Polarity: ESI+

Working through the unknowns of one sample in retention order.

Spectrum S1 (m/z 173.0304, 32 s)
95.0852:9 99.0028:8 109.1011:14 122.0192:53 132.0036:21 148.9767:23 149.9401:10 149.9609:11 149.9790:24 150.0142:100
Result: Formula: undetermined. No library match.

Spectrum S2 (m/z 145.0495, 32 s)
81.0336:9[C5H5O+ loss of CH2O2 + H2O] 83.0128:5[C4H3O2+ loss of C2H6O2] 84.9597:15 85.0285:13[C4H5O2+ loss of C2H4O2] 97.0076:8 99.0440:94[C5H7O2+ loss of CH2O2] 121.9660:6 122.0192:100 127.0389:27[C6H7O3+ loss of H2O] 145.0495:21[precursor]
Result: Composition C6H9O4+; not identified further.

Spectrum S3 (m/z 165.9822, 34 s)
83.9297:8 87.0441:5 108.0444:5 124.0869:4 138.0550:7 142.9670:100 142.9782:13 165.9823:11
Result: Likely inorganic or metal-containing ion.

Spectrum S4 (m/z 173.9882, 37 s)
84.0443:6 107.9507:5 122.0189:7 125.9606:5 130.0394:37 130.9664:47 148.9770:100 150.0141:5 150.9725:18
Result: Likely inorganic or metal-containing ion.

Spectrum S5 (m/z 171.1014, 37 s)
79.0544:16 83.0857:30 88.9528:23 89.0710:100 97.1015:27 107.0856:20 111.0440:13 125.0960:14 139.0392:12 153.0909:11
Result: Ion C9H15O3+, likely [M+H]+ of C9H14O3; structure open.

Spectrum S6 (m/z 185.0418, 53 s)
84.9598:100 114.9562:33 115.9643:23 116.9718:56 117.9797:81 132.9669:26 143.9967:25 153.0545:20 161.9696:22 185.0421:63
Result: Likely inorganic or metal-containing ion.

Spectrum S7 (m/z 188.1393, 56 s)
84.0445:6[C4H6NO+ loss of C4H12N2O] 112.0393:13 129.0658:100[C5H9N2O2+ loss of C3H9N] 188.1395:10[precursor]
Result: Ion C8H18N3O2+, likely [M+H]+ of C8H17N3O2; structure open.

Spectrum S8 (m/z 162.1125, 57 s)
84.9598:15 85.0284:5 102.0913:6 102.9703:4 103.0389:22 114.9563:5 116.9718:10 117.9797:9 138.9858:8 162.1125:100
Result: Composition C7H16NO3+; not identified further.

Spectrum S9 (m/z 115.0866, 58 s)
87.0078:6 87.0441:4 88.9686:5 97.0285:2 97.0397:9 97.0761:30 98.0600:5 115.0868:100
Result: Neutral losses: NH3 to 98.0600, H2O to 97.0761. Low-mass fragments fit 97.0761 C5H9N2+. Formula: undetermined. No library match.

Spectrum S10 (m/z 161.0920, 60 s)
90.0550:80[C3H8NO2+ loss of C3H5NO] 98.0600:66[C5H8NO+ loss of CH5NO2] 100.0757:38[C5H10NO+ loss of CH3NO2] 114.9716:53 115.0866:79[C5H11N2O+ loss of CH2O2] 116.0706:46[C5H10NO2+ loss of CH3NO] 128.9509:38 137.9868:100 144.0658:92[C6H10NO3+ loss of NH3] 161.0928:63[precursor]
Result: Ion C6H13N2O3+, likely [M+H]+ of C6H12N2O3; structure open.

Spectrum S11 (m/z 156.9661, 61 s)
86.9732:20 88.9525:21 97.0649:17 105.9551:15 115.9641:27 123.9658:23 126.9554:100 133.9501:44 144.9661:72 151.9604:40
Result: Likely inorganic or metal-containing ion.

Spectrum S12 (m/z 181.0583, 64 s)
81.0336:2[C5H5O+ loss of CH5N2NaO2] 93.0699:1 97.0760:10[C5H9N2+ loss of CHNaO3] 109.0286:1[C6H5O2+ loss of H5N2NaO] 111.9683:1 119.0580:14[C5H8N2Na+ loss of CH2O3] 135.0803:2 137.0694:2[C5H10N2NaO+ loss of CO2] 164.0822:2 181.0584:100[precursor]
Result: Tentative composition C6H10N2NaO3+.
Structure candidates for C6H10N2O3 [M+Na]+, most likely first: 5-hydroxyectoine, CC1=NC(C(=O)O)C(O)CN1: 24% | 3-hydroxy-5-imino-1-methylpyrrolidine-2-carboxylic acid, CN1C(=N)CC(O)C1C(=O)O: 5% | CC1=NCCC(OC(=O)O)N1: 4% | not listed: 67%

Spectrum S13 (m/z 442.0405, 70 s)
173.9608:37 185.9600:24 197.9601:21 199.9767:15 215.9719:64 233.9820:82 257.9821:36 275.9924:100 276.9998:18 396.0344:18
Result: Likely inorganic or metal-containing ion.

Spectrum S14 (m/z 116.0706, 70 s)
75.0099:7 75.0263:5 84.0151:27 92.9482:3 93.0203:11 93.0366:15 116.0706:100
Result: Tentative composition C5H10NO2+.

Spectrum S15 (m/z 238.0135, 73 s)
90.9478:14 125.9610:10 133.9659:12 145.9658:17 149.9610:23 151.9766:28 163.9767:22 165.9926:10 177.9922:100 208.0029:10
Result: Likely inorganic or metal-containing ion.
